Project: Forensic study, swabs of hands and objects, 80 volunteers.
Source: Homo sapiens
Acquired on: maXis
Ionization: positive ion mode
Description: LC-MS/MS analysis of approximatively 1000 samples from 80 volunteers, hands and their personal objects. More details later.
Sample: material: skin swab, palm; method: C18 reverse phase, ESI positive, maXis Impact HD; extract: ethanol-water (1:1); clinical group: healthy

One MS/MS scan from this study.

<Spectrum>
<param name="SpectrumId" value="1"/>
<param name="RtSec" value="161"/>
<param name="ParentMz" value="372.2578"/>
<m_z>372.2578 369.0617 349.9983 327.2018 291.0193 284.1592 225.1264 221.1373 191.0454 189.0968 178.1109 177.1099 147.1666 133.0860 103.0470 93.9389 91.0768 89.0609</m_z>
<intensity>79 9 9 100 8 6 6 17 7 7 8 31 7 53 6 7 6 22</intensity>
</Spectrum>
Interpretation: Losses from the precursor: C2H7N to 327.2018. Small ions: 133.0860 C6H13O3+.
